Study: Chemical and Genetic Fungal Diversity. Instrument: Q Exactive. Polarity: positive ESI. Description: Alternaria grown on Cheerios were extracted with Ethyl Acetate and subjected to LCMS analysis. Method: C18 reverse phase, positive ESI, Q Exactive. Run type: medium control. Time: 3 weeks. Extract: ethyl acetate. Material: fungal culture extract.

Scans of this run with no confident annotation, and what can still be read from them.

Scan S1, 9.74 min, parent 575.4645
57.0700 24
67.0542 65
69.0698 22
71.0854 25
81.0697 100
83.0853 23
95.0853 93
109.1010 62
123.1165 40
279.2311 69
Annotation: Best ion formula, uncertain: C36H63O5+. A better scan would help confirm this. Confidence 0.79.

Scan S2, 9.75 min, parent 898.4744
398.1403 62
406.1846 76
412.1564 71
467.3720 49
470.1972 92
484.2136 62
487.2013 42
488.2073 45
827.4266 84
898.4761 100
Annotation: Not annotated.

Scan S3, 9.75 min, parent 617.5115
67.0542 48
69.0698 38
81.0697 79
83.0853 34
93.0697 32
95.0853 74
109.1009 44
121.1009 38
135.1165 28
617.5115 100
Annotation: Best ion formula, uncertain: C39H69O5+. Confidence 0.70.

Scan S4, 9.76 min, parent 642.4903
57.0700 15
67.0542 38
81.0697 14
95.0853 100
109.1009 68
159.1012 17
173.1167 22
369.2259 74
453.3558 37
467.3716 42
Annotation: Ion C36H68NO8+, likely [M+NH4]+ of C36H64O8; structure open. Confidence 0.82.

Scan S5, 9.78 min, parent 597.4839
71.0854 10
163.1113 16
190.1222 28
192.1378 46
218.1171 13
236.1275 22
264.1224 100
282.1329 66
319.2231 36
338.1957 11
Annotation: Small ions: 163.1113 C11H15O+, 71.0854 C5H11+.

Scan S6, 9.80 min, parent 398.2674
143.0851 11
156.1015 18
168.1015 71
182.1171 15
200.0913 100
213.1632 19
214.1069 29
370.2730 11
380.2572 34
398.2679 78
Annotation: Best ion formula, uncertain: C25H36NO3+. Confidence 0.59.
Candidates, with the chance of each: CC1CC(C)C2C(C=CC(C3(C)OC3C)C2C(=O)C2=C(O)C(C(C)C)N(C)C2=O)C1 as [M+H-H2O]+, p=14%; CC=C(C)C1C(C)=CC2C=CCC(C)C2C1C(O)=C1C(=O)C(C(C)C)N(C)C1=O as [M+H]+ (in silico), p=4%; other, p=82%

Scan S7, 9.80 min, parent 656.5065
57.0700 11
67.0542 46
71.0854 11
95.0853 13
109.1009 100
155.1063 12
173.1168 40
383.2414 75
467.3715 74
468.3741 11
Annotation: Ion C37H70NO8+, likely [M+NH4]+ of C37H66O8; structure open. Class: Glycerolipids. Confidence 0.93.

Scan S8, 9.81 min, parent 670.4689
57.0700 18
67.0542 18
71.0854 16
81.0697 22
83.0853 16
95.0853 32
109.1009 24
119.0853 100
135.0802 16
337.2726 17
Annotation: Best ion formula, uncertain: C40H64NO7+. A better scan would help confirm this. Confidence 0.65.

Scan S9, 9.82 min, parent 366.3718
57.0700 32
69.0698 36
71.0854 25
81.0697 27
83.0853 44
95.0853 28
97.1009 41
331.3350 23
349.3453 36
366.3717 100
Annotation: Peaks explained: 349.3453 C24H45O+, 97.1009 C7H13+, 95.0853 C7H11+, 83.0853 C6H11+, 69.0698 C5H9+, 57.0700 C4H9+. Ion C24H48NO+, likely [M+H]+ of C24H47NO; structure open. Class: Fatty Acyls. Confidence 0.95.

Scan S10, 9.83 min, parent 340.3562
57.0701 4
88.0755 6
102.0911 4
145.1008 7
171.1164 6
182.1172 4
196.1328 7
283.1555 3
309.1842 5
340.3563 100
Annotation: Ion formula C22H46NO+; adduct and structure open.

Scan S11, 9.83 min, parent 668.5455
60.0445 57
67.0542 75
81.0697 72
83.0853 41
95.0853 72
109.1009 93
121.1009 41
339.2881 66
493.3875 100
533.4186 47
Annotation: Main product ions: 493.3875 C30H53O5+, 109.1009 C8H13+, 81.0697 C6H9+, 67.0542 C5H7+. Best ion formula, uncertain: C39H74NO7+. Confidence 0.85.

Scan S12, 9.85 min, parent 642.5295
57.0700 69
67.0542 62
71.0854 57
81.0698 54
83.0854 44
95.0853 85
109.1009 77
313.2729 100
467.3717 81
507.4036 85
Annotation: Best ion formula, uncertain: C37H72NO7+. Confidence 0.69.

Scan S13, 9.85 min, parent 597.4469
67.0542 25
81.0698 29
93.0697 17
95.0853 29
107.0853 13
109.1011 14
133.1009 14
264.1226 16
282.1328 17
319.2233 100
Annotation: Best ion formula, uncertain: C36H62NaO5+. A better scan would help confirm this. Confidence 0.71.

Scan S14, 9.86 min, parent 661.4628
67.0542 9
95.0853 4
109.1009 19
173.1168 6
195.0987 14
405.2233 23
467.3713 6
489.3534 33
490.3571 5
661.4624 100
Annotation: Best ion formula, uncertain: C37H66NaO8+.

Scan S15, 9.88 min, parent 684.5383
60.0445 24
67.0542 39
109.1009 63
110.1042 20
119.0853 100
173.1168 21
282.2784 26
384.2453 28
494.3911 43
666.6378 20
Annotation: Best ion formula, uncertain: C39H74NO8+. Confidence 0.51.

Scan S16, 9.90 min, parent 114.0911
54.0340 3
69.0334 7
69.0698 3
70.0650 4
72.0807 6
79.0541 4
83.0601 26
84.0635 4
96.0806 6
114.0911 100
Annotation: Ion C6H12NO+, likely [M+H]+ of C6H11NO; structure open. Confidence 0.80.
Candidates for C6H11NO [M+H]+, with the chance of each: Caprolactam, OC1=NCCCCC1, p=41%; 3-iminohexan-2-one, CCCC(=N)C(C)=O, p=4%; other, p=55%

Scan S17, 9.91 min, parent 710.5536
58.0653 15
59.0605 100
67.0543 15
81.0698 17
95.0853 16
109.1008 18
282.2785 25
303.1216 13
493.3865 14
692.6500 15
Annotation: Ion formula C41H76NO8+; adduct and structure open. Class: Sphingolipids. A better scan would help confirm this. Confidence 0.92.

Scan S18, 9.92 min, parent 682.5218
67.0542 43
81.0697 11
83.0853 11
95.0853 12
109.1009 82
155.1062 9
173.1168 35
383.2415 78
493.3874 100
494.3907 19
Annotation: Peaks explained: 493.3874 C30H53O5+, 383.2415 C21H35O6+, 109.1009 C8H13+. Best ion formula, uncertain: C39H72NO8+.

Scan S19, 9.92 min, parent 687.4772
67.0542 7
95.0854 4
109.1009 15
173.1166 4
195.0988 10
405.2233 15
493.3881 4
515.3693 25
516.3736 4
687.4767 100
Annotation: Best ion formula, uncertain: C39H68NaO8+.

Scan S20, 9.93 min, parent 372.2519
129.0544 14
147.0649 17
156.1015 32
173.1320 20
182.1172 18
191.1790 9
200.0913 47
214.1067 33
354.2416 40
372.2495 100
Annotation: Neutral losses: H2O to 354.2416. Small ions: 173.1320 C13H17+, 156.1015 C8H14NO2+, 147.0649 C6H11O4+.

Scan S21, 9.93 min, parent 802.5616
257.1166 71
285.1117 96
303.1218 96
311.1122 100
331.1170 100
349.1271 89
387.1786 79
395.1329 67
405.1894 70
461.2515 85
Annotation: Not annotated.

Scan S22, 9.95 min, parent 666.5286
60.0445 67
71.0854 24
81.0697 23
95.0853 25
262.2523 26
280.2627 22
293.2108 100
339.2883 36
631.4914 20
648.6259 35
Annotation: Best ion formula, uncertain: C39H72NO7+. A better scan would help confirm this. Confidence 0.69.

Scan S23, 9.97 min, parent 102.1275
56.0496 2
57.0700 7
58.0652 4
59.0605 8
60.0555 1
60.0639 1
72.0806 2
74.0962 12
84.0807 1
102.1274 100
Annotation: Tentatively Triethylamine, CCN(CC)CC (C6H15N, [M+H]+). Class: Organonitrogen compounds. Confidence 0.61.
Candidates for C6H15N [M+H]+, with the chance of each: Triethylamine, CCN(CC)CC, p=61%; N,N-dimethylbutylamine, CCCCN(C)C, p=4%; hexylamine, CCCCCCN, p=3%; other, p=32%

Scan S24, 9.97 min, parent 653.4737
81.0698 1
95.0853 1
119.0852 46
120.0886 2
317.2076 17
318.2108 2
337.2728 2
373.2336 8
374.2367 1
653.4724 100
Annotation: Best ion formula, uncertain: C39H66NaO6+.

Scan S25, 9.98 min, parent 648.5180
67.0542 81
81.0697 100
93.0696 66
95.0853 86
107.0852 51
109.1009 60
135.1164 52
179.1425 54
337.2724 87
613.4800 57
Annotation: Best ion formula, uncertain: C39H70NO6+.

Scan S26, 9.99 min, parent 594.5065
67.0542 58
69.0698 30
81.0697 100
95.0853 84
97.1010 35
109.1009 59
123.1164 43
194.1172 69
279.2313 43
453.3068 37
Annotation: Fragment formulas: 194.1172 C11H16NO2+, 95.0853 C7H11+, 81.0697 C6H9+. Best ion formula, uncertain: C36H68NO5+. Confidence 0.88.

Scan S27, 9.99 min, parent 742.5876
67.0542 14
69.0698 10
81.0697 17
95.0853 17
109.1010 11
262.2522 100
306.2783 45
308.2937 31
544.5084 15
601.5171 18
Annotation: Tentative formulas, best first: C39H81N3NaO8+ (score 0.20, explains 92%); C46H81NO4P+ (score 0.17, explains 92%). Small ions: 95.0853 C7H11+, 81.0697 C6H9+, 67.0542 C5H7+.

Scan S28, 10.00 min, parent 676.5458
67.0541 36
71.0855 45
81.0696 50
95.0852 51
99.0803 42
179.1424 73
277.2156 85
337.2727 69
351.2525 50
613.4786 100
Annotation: Tentative formulas, best first: C36H74N3O8+ (score 0.09, explains 100%). Small ions: 95.0852 C7H11+, 81.0696 C6H9+, 71.0855 C5H11+.

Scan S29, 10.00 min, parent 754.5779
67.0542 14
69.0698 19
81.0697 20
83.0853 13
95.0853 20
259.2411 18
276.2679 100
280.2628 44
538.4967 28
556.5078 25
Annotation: Ion C43H80NO9+, likely [M+H]+ of C43H79NO9; structure open. A better scan would help confirm this. Confidence 0.82.

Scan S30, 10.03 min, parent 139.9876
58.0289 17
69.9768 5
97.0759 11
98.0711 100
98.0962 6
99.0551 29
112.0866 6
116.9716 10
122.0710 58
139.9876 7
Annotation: Unassigned.
